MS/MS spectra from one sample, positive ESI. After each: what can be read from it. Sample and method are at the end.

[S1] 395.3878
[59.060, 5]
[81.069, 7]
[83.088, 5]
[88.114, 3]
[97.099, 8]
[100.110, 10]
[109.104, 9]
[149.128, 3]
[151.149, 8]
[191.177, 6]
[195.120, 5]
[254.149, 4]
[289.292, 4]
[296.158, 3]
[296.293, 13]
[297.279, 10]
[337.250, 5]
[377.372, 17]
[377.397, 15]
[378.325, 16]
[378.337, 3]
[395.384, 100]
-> By mass alone: 149.128 C6H17N2O2+, 81.069 C6H9+, 59.060 C2H7N2+. No formula scored well. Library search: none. tR 3.6 min.

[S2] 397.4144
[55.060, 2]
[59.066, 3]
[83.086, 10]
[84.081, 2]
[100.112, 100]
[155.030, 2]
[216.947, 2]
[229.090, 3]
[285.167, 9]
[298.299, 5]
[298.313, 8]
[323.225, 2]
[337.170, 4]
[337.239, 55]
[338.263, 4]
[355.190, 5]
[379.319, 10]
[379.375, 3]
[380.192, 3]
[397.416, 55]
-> By mass alone: 100.112 C6H14N+, 83.086 C6H11+. No formula scored well. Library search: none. tR 3.7 min.

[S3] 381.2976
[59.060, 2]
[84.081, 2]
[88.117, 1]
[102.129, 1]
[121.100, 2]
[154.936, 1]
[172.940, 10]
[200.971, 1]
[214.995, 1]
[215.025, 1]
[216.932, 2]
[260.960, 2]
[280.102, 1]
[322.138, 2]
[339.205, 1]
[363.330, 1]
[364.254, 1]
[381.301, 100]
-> By mass alone: 84.081 C5H10N+, 59.060 C2H7N2+. Often a marker: 84.081 (lysine or pipecolate immonium); isomers are possible. No formula scored well. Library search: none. tR 3.7 min.

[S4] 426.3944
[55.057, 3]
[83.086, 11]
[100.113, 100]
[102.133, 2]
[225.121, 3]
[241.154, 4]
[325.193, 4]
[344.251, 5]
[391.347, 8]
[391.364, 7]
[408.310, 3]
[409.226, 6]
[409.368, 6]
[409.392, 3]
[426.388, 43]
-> The ion is C26H52NO3+. This scan alone may not settle the call. tR 3.7 min.
Assigned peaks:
- 426.388 C26H52NO3+ precursor
- 409.368 C26H49O3+ (loss of NH3)
- 100.113 C6H14N+
- 83.086 C6H11+

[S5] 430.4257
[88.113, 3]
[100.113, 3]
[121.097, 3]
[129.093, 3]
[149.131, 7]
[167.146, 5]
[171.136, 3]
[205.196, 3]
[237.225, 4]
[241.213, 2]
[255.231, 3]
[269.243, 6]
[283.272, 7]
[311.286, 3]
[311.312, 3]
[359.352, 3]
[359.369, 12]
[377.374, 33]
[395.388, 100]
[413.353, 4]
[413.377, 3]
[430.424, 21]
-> Likely formula C26H52O3 ([M+NH4]+, ion C26H56NO3+). Class: Fatty Acyls. This scan alone may not settle the call. tR 3.7 min.
Chance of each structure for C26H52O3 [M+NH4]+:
- 18-hydroxyhexacosanoic acid, CCCCCCCCC(O)CCCCCCCCCCCCCCCCC(=O)O (0.05)
- 17-hydroxyhexacosanoic acid, CCCCCCCCCC(O)CCCCCCCCCCCCCCCC(=O)O (0.04)
- 16-hydroxyhexacosanoic acid, CCCCCCCCCCC(O)CCCCCCCCCCCCCCC(=O)O (0.04)
- 20-hydroxyhexacosanoic acid, CCCCCCC(O)CCCCCCCCCCCCCCCCCCC(=O)O (0.04)
- 9-hydroxyhexacosanoic acid, CCCCCCCCCCCCCCCCCC(O)CCCCCCCC(=O)O (0.04)
- none of these (0.79)
Assigned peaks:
- 430.424 C26H56NO3+ precursor
- 395.388 C26H51O2+ (loss of H2O + NH3)
- 359.369 C26H47+ (loss of H9NO3)

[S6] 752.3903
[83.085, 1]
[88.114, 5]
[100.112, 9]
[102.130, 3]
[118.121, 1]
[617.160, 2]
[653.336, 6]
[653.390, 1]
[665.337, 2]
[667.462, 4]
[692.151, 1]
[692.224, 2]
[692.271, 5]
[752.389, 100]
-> By mass alone: 100.112 C6H14N+, 83.085 C6H11+. No formula scored well. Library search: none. tR 3.7 min.

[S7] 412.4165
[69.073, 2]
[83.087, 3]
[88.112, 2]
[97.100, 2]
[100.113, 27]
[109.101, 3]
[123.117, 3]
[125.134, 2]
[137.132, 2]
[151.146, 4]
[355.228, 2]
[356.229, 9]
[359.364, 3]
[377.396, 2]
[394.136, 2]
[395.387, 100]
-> Ion formula probably C26H54NO2+. This scan alone may not settle the call. tR 3.7 min.
Assigned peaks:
- 395.387 C26H51O2+ (loss of NH3)

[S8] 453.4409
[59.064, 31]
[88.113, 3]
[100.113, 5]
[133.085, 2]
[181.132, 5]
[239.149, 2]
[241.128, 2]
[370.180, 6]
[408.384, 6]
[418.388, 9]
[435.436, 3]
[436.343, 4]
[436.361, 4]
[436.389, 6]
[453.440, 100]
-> Ion formula probably C28H57N2O2+. This ion alone may not settle the call. tR 3.7 min.

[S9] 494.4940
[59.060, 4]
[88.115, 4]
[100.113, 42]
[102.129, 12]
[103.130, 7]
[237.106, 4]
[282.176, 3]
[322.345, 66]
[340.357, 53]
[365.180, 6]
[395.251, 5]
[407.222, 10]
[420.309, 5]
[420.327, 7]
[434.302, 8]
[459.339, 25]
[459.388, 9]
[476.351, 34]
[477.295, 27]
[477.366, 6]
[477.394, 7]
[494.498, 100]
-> Ion formula probably C32H64NO2+. This scan alone may not settle the call. tR 3.7 min.

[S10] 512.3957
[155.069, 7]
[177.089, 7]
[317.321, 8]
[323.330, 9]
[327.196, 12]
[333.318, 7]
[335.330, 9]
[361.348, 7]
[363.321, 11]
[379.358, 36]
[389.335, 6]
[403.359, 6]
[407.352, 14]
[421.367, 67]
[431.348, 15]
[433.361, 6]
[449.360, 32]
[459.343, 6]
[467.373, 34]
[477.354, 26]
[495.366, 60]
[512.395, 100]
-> Likely formula C29H50O6 ([M+NH4]+, ion C29H54NO6+). tR 3.8 min.
Assigned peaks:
- 512.395 C29H54NO6+ precursor
- 495.366 C29H51O6+ (loss of NH3)
- 477.354 C29H49O5+ (loss of H2O + NH3)
- 467.373 C28H51O5+ (loss of CH3NO)
- 459.343 C29H47O4+ (loss of 2 H2O + NH3)
- 449.360 C28H49O4+ (loss of CH5NO2)
- 431.348 C28H47O3+ (loss of CH7NO3)
- 421.367 C27H49O3+ (loss of C2H5NO3)
- 407.352 C26H47O3+
- 403.359 C27H47O2+
- 379.358 C25H47O2+
- 361.348 C25H45O+
- 335.330 C23H43O+
- 323.330 C22H43O+
- 317.321 C23H41+

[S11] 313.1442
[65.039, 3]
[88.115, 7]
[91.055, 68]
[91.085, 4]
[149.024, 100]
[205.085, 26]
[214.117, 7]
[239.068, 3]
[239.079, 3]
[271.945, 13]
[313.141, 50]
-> [M+H]+ of C19H20O4; probably Benzyl butyl phthalate, CCCCOC(=O)c1ccccc1C(=O)OCc1ccccc1 or a near isomer. Class: Benzene and substituted derivatives. tR 3.8 min.
Chance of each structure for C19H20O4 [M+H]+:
- Benzyl butyl phthalate, CCCCOC(=O)c1ccccc1C(=O)OCc1ccccc1 (0.44)
- none of these (0.56)
Assigned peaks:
- 313.141 C19H21O4+ precursor
- 205.085 C12H13O3+
- 149.024 C8H5O3+
- 91.055 C7H7+

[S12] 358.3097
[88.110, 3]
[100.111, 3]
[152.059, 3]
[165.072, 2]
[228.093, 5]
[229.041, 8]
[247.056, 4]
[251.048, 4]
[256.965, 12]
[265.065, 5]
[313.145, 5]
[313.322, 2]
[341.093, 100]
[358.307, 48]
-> Ion formula probably C22H41NNaO+. This ion alone may not settle the call. Much of the strong signal is not assigned to this ion. tR 3.8 min.

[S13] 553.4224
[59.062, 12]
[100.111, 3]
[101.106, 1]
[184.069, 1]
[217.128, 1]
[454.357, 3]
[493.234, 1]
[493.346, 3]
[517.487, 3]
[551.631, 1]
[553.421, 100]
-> Ion formula probably C31H57N2O6+. This ion alone may not settle the call. tR 3.8 min.

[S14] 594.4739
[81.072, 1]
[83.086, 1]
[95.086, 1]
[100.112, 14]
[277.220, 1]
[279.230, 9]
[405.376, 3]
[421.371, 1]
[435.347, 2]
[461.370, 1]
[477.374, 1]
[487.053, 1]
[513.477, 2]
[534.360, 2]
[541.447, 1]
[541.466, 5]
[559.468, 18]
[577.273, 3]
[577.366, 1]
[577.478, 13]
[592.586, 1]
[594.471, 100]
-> By mass alone: 100.112 C6H14N+, 95.086 C7H11+, 83.086 C6H11+. No formula scored well. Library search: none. tR 3.8 min.

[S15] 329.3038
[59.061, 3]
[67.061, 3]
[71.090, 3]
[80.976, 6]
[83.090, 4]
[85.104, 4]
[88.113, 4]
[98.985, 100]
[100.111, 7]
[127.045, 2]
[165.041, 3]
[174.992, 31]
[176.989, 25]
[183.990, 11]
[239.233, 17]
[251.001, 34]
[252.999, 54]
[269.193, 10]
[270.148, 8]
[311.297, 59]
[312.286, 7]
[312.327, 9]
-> Likely formula C20H40O3 ([M+H]+, ion C20H41O3+). Much of the strong signal is not assigned to this ion. tR 3.8 min.

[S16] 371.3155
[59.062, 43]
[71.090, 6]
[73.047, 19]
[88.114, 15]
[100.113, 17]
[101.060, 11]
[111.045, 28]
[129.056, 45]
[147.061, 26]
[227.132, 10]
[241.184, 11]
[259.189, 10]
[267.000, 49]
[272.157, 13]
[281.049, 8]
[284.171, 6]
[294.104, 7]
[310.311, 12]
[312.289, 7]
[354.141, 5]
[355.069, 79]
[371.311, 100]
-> By mass alone: 111.045 C6H7O2+, 101.060 C5H9O2+. No formula scored well. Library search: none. tR 3.9 min.

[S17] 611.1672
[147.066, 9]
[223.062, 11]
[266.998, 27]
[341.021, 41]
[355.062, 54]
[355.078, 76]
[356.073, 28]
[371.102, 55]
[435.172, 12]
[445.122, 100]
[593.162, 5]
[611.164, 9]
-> Reads as siloxane background ion. This scan alone may not settle the call. tR 3.9 min.

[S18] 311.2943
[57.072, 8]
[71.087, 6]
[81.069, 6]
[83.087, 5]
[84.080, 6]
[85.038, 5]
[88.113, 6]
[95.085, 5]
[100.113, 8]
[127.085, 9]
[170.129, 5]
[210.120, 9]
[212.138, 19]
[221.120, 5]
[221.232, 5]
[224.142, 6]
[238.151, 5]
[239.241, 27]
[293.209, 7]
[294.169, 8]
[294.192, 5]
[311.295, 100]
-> By mass alone: 95.085 C7H11+, 88.113 C5H14N+, 84.080 C5H10N+. Often a marker: 84.080 (lysine or pipecolate immonium); isomers are possible. No formula scored well. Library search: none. tR 3.9 min.

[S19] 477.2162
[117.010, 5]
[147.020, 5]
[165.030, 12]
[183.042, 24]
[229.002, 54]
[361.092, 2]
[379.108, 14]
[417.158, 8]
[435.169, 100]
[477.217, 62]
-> Ion formula probably C22H39O7P2+. Class: Benzene and substituted derivatives. tR 3.9 min.
Assigned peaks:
- 477.217 C22H39O7P2+ precursor
- 435.169 C19H33O7P2+ (loss of C3H6)
- 417.158 C19H31O6P2+ (loss of C3H8O)
- 379.108 C15H25O7P2+ (loss of C7H14)
- 229.002 C5H11O6P2+
- 165.030 C5H10O4P+
- 147.020 C5H8O3P+

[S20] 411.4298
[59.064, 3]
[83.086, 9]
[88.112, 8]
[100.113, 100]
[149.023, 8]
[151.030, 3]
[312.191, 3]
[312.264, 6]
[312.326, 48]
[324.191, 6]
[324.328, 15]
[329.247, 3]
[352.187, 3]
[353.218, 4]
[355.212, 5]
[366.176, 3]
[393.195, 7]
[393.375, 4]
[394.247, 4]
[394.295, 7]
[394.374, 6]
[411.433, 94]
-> The ion is C26H55N2O+. This scan alone may not settle the call. tR 3.9 min.
Assigned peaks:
- 411.433 C26H55N2O+ precursor
- 312.326 C20H42NO+ (loss of C6H13N)
- 100.113 C6H14N+
- 88.112 C5H14N+
- 83.086 C6H11+

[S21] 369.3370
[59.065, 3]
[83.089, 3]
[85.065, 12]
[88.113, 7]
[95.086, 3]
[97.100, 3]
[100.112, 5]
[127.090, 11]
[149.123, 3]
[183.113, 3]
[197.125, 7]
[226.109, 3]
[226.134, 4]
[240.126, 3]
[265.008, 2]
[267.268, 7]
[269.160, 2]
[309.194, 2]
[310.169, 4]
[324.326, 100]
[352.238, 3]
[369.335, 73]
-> Ion formula probably C23H45O3+. This scan alone may not settle the call. tR 4.0 min.

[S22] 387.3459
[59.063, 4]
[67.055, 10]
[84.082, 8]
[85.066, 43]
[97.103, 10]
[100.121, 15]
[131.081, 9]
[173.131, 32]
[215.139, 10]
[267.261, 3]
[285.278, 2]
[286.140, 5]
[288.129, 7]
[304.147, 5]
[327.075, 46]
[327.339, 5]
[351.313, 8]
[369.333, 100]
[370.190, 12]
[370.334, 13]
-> The ion is C23H47O4+. This scan alone may not settle the call. tR 4.0 min.

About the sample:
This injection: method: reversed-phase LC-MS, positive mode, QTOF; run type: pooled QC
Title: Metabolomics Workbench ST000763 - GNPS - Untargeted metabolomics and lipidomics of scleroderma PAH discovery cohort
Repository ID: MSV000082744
